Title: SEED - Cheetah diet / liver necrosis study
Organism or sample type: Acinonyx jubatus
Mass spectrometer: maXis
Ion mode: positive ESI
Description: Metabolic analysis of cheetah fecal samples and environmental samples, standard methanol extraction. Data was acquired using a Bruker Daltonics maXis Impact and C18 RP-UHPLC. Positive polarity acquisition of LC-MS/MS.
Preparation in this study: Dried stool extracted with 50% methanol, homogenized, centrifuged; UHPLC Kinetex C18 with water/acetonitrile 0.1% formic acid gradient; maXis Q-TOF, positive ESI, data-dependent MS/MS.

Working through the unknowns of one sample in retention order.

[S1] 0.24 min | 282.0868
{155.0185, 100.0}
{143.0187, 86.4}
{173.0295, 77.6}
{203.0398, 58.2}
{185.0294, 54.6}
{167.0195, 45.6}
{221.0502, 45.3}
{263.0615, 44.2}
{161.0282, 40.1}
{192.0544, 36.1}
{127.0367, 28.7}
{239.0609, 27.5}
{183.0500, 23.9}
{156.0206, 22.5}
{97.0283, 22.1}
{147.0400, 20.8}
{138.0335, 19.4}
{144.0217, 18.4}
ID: By mass alone: 97.0283 C5H5O2+.

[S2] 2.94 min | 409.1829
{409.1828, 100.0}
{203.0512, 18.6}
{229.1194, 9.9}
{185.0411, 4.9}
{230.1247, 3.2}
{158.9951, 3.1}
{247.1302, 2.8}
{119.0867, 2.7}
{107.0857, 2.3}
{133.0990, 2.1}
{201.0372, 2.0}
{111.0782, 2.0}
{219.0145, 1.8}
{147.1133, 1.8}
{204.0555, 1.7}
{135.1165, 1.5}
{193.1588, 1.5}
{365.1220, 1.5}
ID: C19H30NaO8+; most likely C19H30O8 as [M+Na]+. No structure assigned.

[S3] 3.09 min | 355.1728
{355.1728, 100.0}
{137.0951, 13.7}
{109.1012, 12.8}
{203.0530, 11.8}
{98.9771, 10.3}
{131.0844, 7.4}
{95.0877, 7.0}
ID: Best ion formula, uncertain: C16H28NaO7+.

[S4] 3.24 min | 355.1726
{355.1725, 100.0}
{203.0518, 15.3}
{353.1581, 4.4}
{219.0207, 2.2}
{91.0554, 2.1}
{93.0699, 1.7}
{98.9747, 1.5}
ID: C16H28NaO7+; most likely C16H28O7 as [M+Na]+. No structure assigned. Confidence 0.90.
Annotated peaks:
93.0699: C7H9+
203.0518: C6H12NaO6+
355.1725: C16H28NaO7+ (precursor)

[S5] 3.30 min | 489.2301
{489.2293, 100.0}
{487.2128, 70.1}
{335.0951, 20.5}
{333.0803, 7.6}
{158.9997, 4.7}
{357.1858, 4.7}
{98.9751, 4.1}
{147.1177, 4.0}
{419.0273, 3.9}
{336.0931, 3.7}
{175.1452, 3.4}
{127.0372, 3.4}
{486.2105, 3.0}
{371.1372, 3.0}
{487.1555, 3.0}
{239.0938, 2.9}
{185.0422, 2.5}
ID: C21H38NaO11+; most likely C21H38O11 as [M+Na]+. No structure assigned.

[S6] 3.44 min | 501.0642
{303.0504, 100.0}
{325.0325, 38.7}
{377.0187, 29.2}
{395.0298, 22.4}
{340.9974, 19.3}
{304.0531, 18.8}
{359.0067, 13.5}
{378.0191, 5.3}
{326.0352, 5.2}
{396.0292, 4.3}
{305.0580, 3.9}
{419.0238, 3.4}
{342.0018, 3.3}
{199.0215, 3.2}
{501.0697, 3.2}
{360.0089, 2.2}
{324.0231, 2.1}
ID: Tentatively Quercetin-3-O-glucuronide, O=C(O)C1OC(Oc2c(-c3ccc(O)c(O)c3)oc3cc(O)cc(O)c3c2=O)C(O)C(O)C1O or a related isomer (C21H18O13, [M+Na]+). Class: Flavonoids. Confidence 0.63.
Annotated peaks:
303.0504: C15H11O7+
325.0325: C15H10NaO7+
501.0697: C21H18NaO13+ (precursor)
Chance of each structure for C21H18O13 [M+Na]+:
Quercetin-3-O-glucuronide, O=C(O)C1OC(Oc2c(-c3ccc(O)c(O)c3)oc3cc(O)cc(O)c3c2=O)C(O)C(O)C1O, p=30%
Hypolaetin 8-glucuronide, O=C(O)C1OC(Oc2c(O)cc(O)c3c(=O)cc(-c4ccc(O)c(O)c4)oc23)C(O)C(O)C1O, p=7%
O=C(O)C1OC(Oc2cc3oc(-c4ccc(O)c(O)c4)cc(=O)c3c(O)c2O)C(O)C(O)C1O, p=5%
something else, p=58%

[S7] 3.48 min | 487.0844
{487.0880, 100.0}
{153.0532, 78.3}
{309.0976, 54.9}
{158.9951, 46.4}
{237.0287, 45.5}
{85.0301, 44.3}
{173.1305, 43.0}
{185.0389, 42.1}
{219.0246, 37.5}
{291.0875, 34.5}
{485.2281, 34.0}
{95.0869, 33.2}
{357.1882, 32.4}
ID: Composition C21H20NaO12+; not identified further. This scan alone may not settle the call.

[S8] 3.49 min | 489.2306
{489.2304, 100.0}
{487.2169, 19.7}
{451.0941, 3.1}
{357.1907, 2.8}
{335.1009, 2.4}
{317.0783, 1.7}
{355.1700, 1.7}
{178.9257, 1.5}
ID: Composition C21H38NaO11+; not identified further. This scan alone may not settle the call.
